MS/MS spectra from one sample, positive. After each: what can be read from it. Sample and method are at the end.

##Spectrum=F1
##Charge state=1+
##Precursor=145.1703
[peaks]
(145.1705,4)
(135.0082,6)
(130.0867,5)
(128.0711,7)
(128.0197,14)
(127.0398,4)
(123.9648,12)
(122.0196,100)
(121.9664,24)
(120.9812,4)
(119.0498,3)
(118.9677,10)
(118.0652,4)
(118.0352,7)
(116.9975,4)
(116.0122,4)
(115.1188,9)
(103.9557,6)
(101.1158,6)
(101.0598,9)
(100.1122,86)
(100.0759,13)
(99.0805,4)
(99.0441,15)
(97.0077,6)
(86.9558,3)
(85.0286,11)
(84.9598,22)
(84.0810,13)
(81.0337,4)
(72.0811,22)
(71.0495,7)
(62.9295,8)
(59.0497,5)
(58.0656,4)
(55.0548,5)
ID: Ion C8H21N2+, likely [M+H]+ of C8H20N2; structure open. Much of the strong signal is not assigned to this ion. Elutes at 1.3 min.

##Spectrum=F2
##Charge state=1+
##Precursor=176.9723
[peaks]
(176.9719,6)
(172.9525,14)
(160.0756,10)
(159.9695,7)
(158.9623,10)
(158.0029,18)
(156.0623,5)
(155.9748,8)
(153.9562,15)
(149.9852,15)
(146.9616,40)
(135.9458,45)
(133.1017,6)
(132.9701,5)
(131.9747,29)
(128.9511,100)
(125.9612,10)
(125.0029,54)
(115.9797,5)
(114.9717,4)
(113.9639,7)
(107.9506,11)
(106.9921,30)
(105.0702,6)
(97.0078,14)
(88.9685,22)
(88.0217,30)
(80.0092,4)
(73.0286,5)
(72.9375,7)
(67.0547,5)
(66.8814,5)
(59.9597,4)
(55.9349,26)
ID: Likely inorganic or metal-containing ion. (p = 0.80). Elutes at 1.4 min.

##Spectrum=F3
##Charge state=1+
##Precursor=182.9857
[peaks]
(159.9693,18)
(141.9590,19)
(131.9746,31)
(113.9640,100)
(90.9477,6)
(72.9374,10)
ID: Likely inorganic or metal-containing ion. (p = 0.80). Elutes at 1.3 min.

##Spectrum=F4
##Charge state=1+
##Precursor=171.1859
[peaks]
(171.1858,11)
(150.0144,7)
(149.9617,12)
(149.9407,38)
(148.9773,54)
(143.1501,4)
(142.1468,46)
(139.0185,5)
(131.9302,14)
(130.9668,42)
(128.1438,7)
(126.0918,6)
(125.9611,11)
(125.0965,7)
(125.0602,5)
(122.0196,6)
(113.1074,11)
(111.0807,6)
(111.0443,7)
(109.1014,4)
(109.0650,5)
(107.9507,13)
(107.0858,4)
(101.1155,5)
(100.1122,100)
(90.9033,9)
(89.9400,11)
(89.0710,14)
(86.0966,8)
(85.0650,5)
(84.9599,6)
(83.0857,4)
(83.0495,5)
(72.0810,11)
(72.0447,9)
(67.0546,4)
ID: The ion is C10H23N2+. This scan alone may not settle the call. Much of the strong signal is not assigned to this ion. Elutes at 1.3 min.

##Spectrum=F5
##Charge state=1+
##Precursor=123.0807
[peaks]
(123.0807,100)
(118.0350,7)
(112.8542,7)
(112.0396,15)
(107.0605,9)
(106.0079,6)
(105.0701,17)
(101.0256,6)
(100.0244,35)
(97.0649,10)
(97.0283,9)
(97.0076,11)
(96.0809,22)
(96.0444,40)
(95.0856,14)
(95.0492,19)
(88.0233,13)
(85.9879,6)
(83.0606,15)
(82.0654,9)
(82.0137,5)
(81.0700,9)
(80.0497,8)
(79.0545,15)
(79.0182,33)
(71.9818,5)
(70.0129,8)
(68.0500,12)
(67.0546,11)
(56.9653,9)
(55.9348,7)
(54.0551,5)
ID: Ion C8H11O+, likely [M+H]+ of C8H10O; structure open. Elutes at 1.5 min.

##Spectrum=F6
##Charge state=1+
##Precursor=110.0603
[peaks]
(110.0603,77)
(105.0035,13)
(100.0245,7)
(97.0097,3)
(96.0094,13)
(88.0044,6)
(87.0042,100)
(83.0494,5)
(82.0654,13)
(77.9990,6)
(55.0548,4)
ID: Tentative composition C6H8NO+. This scan alone may not settle the call. Much of the strong signal is not assigned to this ion. Elutes at 1.4 min.

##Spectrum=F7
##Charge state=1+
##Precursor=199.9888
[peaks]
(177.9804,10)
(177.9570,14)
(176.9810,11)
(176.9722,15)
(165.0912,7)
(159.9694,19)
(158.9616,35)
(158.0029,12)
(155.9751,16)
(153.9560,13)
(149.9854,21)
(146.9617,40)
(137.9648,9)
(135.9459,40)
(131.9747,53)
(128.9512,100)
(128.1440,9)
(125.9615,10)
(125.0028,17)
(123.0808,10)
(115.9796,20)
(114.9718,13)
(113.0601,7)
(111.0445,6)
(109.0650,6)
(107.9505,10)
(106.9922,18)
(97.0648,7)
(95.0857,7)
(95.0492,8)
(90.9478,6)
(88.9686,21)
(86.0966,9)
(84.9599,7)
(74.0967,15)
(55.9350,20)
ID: Likely inorganic or metal-containing ion. (p = 0.80). Elutes at 1.4 min.

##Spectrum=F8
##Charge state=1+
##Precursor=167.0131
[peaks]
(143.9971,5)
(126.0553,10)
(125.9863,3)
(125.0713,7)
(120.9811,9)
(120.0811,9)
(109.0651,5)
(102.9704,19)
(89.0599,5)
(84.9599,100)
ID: Likely inorganic or metal-containing ion. (p = 0.80). Elutes at 1.4 min.

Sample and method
Species: Mus musculus
Instrument: Q Exactive
Treatment: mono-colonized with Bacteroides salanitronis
Material: feces
Title: Mono-Colonized GF Reporter Mice
Keywords: Germ-free, Mouse
